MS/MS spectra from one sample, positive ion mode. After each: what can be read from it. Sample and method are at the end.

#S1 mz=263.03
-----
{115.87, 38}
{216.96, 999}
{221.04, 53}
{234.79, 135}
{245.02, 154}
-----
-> Likely inorganic or metal-containing ion. Estimated probability 0.65. Observed at 428 s.

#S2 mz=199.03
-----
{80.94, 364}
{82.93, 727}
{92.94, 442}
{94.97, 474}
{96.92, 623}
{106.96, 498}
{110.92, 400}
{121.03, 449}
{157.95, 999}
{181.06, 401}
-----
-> Likely inorganic or metal-containing ion. Estimated probability 0.65. Observed at 435 s.

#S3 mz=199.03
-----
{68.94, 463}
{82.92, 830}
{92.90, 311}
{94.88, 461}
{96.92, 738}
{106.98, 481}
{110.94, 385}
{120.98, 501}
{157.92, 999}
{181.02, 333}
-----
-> Likely inorganic or metal-containing ion. Estimated probability 0.65. Observed at 497 s.

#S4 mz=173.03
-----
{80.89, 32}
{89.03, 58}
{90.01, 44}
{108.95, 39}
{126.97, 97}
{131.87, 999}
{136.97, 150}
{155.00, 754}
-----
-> Likely inorganic or metal-containing ion. Estimated probability 0.65. Observed at 514 s.

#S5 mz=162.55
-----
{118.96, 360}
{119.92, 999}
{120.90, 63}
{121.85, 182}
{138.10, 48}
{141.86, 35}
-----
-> Likely inorganic or metal-containing ion. Estimated probability 0.65. Observed at 517 s.

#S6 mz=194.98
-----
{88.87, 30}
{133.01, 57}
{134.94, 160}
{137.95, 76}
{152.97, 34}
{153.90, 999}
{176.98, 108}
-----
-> Likely inorganic or metal-containing ion. Estimated probability 0.65. Observed at 527 s.

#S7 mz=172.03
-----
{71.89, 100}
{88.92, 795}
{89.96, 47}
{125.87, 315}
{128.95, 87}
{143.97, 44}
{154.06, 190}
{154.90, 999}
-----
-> Likely inorganic or metal-containing ion. Estimated probability 0.65. Observed at 550 s.

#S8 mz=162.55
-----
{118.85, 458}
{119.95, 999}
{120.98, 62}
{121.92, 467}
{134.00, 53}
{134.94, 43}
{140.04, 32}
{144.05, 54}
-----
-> Likely inorganic or metal-containing ion. Estimated probability 0.65. Observed at 561 s.

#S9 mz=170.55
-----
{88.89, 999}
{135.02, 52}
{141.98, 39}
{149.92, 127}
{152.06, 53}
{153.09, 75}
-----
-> Likely inorganic or metal-containing ion. Estimated probability 0.65. Observed at 577 s.

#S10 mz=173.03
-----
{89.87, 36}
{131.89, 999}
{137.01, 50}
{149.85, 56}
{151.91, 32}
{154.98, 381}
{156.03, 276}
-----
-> Likely inorganic or metal-containing ion. Estimated probability 0.65. Observed at 615 s.

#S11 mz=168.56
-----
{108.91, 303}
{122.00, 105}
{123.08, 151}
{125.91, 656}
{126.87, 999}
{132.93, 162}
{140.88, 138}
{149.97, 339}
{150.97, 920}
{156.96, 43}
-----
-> Likely inorganic or metal-containing ion. Estimated probability 0.65. Observed at 620 s.

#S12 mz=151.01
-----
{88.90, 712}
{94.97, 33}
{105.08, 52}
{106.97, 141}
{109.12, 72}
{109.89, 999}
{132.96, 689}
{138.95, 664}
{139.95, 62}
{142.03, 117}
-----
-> Likely inorganic or metal-containing ion. Estimated probability 0.65. Observed at 677 s.

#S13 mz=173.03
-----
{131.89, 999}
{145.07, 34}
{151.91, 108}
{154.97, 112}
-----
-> Likely inorganic or metal-containing ion. Estimated probability 0.65. Observed at 708 s.

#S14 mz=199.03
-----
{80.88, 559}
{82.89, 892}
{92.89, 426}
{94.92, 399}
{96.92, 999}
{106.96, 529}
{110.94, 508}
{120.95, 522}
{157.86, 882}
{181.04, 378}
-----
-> Likely inorganic or metal-containing ion. Estimated probability 0.65. Observed at 825 s.

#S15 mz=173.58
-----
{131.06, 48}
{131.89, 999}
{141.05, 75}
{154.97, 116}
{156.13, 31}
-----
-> Likely inorganic or metal-containing ion. Estimated probability 0.65. Observed at 852 s.

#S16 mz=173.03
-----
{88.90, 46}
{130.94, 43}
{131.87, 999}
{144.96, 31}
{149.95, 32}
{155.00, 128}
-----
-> Likely inorganic or metal-containing ion. Estimated probability 0.65. Observed at 886 s.

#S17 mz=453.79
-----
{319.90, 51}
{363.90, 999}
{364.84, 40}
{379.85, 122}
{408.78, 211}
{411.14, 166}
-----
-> Likely inorganic or metal-containing ion. Estimated probability 0.65. Observed at 1944 s.

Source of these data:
Source given for the study: sea water
MS platform: TSQ Vantage (Thermo Scientific)
Method: reverse phase LC, TSQ Vantage SRM, ESI
Material: surface seawater
Setting: coastal bay, surface water
Project: MetaboLights MTBLS293 - GNPS Metabolites from surface seawater collected in Narragansett Bay
Keywords: sea water
Accession: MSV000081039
